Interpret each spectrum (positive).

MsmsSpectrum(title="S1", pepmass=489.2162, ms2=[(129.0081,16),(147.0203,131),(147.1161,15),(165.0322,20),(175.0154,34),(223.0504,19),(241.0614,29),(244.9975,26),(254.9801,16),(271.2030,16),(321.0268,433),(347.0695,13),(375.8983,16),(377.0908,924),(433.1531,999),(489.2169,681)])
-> Ion formula probably C23H39O7P2+. Another ion of the same compound would help confirm this. Confidence 0.79. Eluted at 125 s.
Peaks:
  147.0203 C5H8O3P+
  377.0908 C15H23O7P2+
  433.1531 C19H31O7P2+
  489.2169 C23H39O7P2+ precursor

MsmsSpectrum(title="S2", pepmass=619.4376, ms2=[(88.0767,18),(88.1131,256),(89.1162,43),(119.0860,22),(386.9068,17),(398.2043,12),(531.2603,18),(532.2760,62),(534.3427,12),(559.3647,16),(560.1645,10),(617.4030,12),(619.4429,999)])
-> Ion formula probably C31H64NaO10+. Another ion of the same compound would help confirm this. Eluted at 118 s.

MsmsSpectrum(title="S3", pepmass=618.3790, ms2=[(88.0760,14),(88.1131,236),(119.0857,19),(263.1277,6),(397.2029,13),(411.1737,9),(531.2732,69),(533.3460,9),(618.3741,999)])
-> Small ions: 119.0857 C9H11+, 88.1131 C5H14N+, 88.0760 C4H10NO+. Tentative formulas, best first: C38H52NO6+, score 0.41. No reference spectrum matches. Eluted at 121 s.

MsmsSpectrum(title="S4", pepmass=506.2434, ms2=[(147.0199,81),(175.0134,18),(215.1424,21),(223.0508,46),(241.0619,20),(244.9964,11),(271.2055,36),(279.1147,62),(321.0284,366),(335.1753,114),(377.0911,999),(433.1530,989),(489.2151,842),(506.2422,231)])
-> Likely formula C23H38O7P2 ([M+NH4]+, ion C23H42NO7P2+). Confidence 0.81. Eluted at 122 s.
Chance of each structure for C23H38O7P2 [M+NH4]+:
  CC(C)(C)c1cc(C(C)(C)C)c(OP2OCC3(CO2)COP(=O)(O)OC3)c(C(C)(C)C)c1 (in silico): 0.18
  something else: 0.82
Peaks:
  147.0199 C5H8O3P+
  279.1147 C15H20O3P+
  321.0284 C11H15O7P2+
  377.0911 C15H23O7P2+
  433.1530 C19H31O7P2+
  489.2151 C23H39O7P2+
  506.2422 C23H42NO7P2+ precursor

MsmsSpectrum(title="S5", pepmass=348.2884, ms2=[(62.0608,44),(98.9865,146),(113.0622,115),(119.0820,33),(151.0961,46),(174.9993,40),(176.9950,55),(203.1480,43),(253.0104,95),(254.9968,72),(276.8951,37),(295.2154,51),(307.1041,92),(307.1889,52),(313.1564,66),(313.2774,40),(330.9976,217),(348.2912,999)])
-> Ion formula probably C22H38NO2+. A better scan would help confirm this. Eluted at 117 s.

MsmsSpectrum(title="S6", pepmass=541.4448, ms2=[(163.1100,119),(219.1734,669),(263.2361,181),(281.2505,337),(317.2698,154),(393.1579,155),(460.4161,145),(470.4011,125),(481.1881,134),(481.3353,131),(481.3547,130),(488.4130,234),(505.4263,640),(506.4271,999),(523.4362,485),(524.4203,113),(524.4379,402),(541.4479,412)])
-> Ion formula probably C32H61O6+. Another ion of the same compound would help confirm this. Eluted at 112 s.

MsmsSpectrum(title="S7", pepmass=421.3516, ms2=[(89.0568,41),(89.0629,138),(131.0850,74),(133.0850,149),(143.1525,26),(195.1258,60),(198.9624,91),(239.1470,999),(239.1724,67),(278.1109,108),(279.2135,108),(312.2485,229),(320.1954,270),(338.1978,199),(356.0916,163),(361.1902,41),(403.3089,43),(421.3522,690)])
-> Ion formula probably C23H49O6+. A better scan would help confirm this. Eluted at 124 s.

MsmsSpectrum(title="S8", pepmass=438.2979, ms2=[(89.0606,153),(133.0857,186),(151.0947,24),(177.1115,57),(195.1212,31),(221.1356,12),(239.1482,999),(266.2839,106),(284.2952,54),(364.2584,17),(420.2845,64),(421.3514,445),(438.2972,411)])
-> Ion formula probably C21H45NO6P+. Eluted at 119 s.

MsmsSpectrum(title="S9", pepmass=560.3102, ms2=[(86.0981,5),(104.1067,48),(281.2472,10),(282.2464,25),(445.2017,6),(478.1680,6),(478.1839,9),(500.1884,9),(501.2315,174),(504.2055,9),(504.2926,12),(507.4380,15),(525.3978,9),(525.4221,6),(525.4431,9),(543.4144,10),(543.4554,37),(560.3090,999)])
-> Ion formula C26H52KNO7P+; adduct and structure open. Another ion of the same compound would help confirm this. Eluted at 113 s.

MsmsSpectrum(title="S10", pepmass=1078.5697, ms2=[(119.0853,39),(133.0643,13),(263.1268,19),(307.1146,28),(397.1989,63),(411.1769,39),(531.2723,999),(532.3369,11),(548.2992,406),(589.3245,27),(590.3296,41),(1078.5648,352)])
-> Ion formula probably C66H80NO12+. Another ion of the same compound would help confirm this. Some main peaks are unassigned, so the spectrum may be mixed. Eluted at 126 s.

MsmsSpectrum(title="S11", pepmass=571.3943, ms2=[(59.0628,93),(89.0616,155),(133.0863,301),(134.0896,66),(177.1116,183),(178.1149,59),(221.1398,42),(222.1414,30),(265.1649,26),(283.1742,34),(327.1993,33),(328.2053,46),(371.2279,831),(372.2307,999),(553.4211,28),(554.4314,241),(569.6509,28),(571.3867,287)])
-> Ion formula probably C30H55N2O8+. Another ion of the same compound would help confirm this. Eluted at 113 s.

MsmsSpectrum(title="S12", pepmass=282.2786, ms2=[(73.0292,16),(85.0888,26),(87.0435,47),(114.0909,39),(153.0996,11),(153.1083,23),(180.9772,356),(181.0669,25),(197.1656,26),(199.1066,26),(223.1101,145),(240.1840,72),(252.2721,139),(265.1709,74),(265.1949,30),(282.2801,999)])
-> Ion formula C18H36NO+; adduct and structure open. A better scan would help confirm this. Eluted at 116 s.

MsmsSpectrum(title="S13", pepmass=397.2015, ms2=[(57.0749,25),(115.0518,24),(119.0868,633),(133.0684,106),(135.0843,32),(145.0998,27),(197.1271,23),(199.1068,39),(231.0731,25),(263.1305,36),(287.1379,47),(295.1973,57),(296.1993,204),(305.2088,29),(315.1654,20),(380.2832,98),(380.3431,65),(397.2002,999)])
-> Ion formula probably C24H29O5+. A better scan would help confirm this. Eluted at 124 s.

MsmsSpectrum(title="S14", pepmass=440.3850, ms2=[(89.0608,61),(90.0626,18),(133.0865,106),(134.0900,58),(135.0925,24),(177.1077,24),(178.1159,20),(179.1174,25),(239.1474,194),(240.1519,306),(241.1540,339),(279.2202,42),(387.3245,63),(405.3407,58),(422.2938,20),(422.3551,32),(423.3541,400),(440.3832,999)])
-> Small ions: 133.0865 C6H13O3+, 89.0608 C4H9O2+. Often a marker: 133.0865 (polyethylene glycol unit), 89.0608 (polyethylene glycol unit); isomers are possible. No formula scored well. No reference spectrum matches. Eluted at 124 s.

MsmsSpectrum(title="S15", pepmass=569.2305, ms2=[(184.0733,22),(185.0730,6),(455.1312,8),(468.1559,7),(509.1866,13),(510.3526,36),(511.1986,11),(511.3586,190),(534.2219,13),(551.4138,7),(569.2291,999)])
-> Ion formula probably C33H38KO6+. Another ion of the same compound would help confirm this. Eluted at 125 s.

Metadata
Organism or sample type: Homo sapiens
Sample: material: postmortem serum; method: positive mode; clinical group: Sudden Infant Death Syndrome
Study: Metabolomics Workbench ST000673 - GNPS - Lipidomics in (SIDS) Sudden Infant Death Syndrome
